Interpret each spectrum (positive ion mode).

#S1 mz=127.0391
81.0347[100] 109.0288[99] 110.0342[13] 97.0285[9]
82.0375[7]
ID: Ion formula C6H7O3+; adduct and structure open. A better scan would help confirm this. Eluted at 0.5 min.

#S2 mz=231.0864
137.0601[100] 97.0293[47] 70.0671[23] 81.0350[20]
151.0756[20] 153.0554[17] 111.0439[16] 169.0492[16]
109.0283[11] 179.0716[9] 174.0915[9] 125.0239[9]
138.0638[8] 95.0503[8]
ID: Best ion formula, uncertain: C10H15O6+. Eluted at 0.6 min.
Annotated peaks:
- m/z 97.0293 C5H5O2+
- m/z 109.0283 C6H5O2+
- m/z 111.0439 C6H7O2+
- m/z 125.0239 C6H5O3+
- m/z 137.0601 C8H9O2+ (loss of C2H6O4)
- m/z 151.0756 C9H11O2+ (loss of CH4O4)
- m/z 153.0554 C8H9O3+ (loss of C2H6O3)
- m/z 169.0492 C8H9O4+ (loss of C2H6O2)

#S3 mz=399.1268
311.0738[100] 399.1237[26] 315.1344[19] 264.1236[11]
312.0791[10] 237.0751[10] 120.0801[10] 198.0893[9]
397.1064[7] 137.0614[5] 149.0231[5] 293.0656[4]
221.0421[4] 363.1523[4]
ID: Best ion formula, uncertain: C16H24NaO10+. Eluted at 0.7 min.
Annotated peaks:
- m/z 149.0231 C8H5O3+
- m/z 221.0421 C9H10NaO5+
- m/z 237.0751 C12H13O5+
- m/z 293.0656 C14H13O7+
- m/z 311.0738 C12H16NaO8+ (loss of C4H8O2)
- m/z 399.1237 C16H24NaO10+ (precursor)

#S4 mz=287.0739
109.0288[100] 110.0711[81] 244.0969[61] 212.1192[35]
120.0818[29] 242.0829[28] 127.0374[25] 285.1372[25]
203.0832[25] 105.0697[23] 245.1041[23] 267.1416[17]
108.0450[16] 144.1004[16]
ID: Fragments with one fitting formula: 110.0711 C5H8N3+, 109.0288 C6H5O2+, 108.0450 C6H6NO+, 105.0697 C8H9+. Eluted at 0.7 min.

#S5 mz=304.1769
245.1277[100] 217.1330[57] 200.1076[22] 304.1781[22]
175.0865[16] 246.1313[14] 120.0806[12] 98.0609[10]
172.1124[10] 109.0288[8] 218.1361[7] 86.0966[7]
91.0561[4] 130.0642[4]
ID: [M+H]+ of C15H21N5O2; probably N=C(N)NCCCC1NC(=O)C(Cc2ccccc2)NC1=O or a near isomer. Eluted at 0.7 min.
Possible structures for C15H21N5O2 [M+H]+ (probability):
- N=C(N)NCCCC1NC(=O)C(Cc2ccccc2)NC1=O: 0.78
- not listed: 0.22
Annotated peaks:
- m/z 86.0966 C5H12N+
- m/z 98.0609 C5H8NO+
- m/z 109.0288 C6H5O2+
- m/z 120.0806 C8H10N+
- m/z 172.1124 C12H14N+
- m/z 175.0865 C10H11N2O+
- m/z 200.1076 C13H14NO+
- m/z 217.1330 C13H17N2O+ (loss of C2H5N3O)
- m/z 245.1277 C14H17N2O2+ (loss of CH5N3)
- m/z 304.1781 C15H22N5O2+ (precursor)

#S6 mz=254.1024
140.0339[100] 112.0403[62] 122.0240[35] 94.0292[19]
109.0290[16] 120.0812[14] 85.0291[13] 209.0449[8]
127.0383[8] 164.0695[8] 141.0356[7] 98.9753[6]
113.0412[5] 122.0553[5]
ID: Likely formula C12H15NO5 ([M+H]+, ion C12H16NO5+). Eluted at 0.8 min.
Annotated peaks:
- m/z 85.0291 C4H5O2+
- m/z 94.0292 C5H4NO+
- m/z 109.0290 C6H5O2+
- m/z 112.0403 C5H6NO2+
- m/z 120.0812 C8H10N+
- m/z 122.0240 C6H4NO2+
- m/z 127.0383 C6H7O3+
- m/z 140.0339 C6H6NO3+
- m/z 209.0449 C10H9O5+ (loss of C2H7N)

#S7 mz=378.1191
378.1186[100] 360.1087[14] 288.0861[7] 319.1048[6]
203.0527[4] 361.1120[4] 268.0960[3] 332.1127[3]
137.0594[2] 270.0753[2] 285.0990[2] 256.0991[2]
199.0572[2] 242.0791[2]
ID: Best ion formula, uncertain: C18H20NO8+. Eluted at 1.0 min.
Annotated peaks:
- m/z 137.0594 C8H9O2+
- m/z 242.0791 C11H14O6+•
- m/z 268.0960 C16H14NO3+
- m/z 270.0753 C15H12NO4+
- m/z 285.0990 C16H15NO4+•
- m/z 288.0861 C15H14NO5+ (loss of C3H6O3)
- m/z 319.1048 C16H17NO6+•
- m/z 332.1127 C17H18NO6+ (loss of CH2O2)
- m/z 360.1087 C18H18NO7+ (loss of H2O)
- m/z 378.1186 C18H20NO8+ (precursor)

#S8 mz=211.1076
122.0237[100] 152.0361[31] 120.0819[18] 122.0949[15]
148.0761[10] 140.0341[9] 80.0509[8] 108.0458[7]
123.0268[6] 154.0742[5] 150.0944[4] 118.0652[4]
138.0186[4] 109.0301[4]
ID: Best ion formula, uncertain: C10H15N2O3+. This spectrum alone may not be enough to confirm it. Eluted at 1.2 min.
Annotated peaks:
- m/z 122.0237 C6H4NO2+ (loss of C4H11NO)
- m/z 140.0341 C6H6NO3+ (loss of C4H9N)
- m/z 148.0761 C9H10NO+ (loss of CH5NO2)

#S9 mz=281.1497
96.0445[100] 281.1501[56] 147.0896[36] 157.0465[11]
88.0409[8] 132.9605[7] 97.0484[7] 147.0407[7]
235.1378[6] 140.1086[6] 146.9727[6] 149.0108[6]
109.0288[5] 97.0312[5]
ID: Likely formula C14H20N2O4 ([M+H]+, ion C14H21N2O4+). A better scan would help confirm this. Eluted at 1.4 min.
Possible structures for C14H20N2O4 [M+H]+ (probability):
- COc1cc(C=CC(O)=NCCC(O)CN)ccc1O: 0.17
- COc1cc(C=CC(=O)N(O)CCCCN)ccc1O: 0.15
- COc1cc(C=CC(=O)NCC(O)CCN)ccc1O: 0.12
- not listed: 0.56
Annotated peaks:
- m/z 96.0445 C5H6NO+
- m/z 109.0288 C6H5O2+
- m/z 147.0407 C4H7N2O4+
- m/z 281.1501 C14H21N2O4+ (precursor)

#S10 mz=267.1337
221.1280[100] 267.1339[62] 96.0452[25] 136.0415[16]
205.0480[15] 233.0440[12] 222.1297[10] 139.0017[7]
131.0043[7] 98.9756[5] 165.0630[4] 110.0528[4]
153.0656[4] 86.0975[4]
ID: Mass differences fit CH2O2 to 221.1280. Formula candidates: C13H19N2O4+ 0.72. The first would be C13H18N2O4 as [M+H]+. If C13H19N2O4+: fragments: 221.1280 C12H17N2O2+, 153.0656 C7H9N2O2+, 96.0452 C5H6NO+, 86.0975 C5H12N+. Eluted at 1.7 min.

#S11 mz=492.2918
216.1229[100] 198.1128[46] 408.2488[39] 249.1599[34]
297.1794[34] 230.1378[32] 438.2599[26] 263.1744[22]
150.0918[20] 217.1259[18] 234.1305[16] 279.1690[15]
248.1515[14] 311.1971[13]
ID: Mass differences fit 3 H2O to 438.2599. Fragments with one fitting formula: 150.0918 C9H12NO+. Eluted at 3.3 min.

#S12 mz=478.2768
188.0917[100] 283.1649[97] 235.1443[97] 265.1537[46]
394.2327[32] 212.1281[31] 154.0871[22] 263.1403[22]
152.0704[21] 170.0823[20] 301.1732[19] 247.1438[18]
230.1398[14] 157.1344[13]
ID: Fragments with one fitting formula: 170.0823 C8H12NO3+, 157.1344 C8H17N2O+, 154.0871 C8H12NO2+. Eluted at 3.4 min.

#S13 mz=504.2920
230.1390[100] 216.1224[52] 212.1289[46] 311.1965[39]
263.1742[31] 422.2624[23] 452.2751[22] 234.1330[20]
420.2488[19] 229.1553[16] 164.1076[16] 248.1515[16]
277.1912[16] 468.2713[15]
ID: Best ion formula, uncertain: C23H42N3O9+. A better scan would help confirm this. Eluted at 3.5 min.
Annotated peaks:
- m/z 164.1076 C10H14NO+
- m/z 212.1289 C11H18NO3+
- m/z 216.1224 C10H18NO4+
- m/z 229.1553 C11H21N2O3+
- m/z 230.1390 C11H20NO4+
- m/z 234.1330 C10H20NO5+
- m/z 248.1515 C14H20N2O2+•
- m/z 263.1742 C15H23N2O2+
- m/z 277.1912 C16H25N2O2+
- m/z 311.1965 C16H27N2O4+
- m/z 420.2488 C22H34N3O5+ (loss of CH8O4)
- m/z 468.2713 C23H38N3O7+ (loss of 2 H2O)

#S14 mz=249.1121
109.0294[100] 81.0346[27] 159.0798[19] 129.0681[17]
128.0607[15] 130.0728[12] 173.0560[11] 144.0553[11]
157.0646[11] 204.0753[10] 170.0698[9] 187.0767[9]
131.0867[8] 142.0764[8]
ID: Best ion formula, uncertain: C14H17O4+. Eluted at 3.8 min.
Possible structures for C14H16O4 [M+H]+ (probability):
- COC(=O)C1(C)CCc2cc(OC)ccc2C1=O: 0.10
- not listed: 0.90
Annotated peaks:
- m/z 109.0294 C6H5O2+
- m/z 157.0646 C11H9O+ (loss of C3H8O3)
- m/z 159.0798 C11H11O+ (loss of C3H6O3)

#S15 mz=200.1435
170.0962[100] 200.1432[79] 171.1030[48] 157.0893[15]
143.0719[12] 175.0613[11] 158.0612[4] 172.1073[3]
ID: Best ion formula, uncertain: C14H18N+. This spectrum alone may not be enough to confirm it. Eluted at 4.1 min.
Annotated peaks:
- m/z 157.0893 C11H11N+•
- m/z 170.0962 C12H12N+ (loss of C2H6)
- m/z 200.1432 C14H18N+ (precursor)

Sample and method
Source given for the study: food metagenome
Acquired on: maXis
Study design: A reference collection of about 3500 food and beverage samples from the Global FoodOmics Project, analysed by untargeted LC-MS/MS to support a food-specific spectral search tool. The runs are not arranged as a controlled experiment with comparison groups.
Extract: ethanol
Material: food and beverage
Method: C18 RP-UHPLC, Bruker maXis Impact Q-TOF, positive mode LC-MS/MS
Study: Global Foodomics dataset 3500
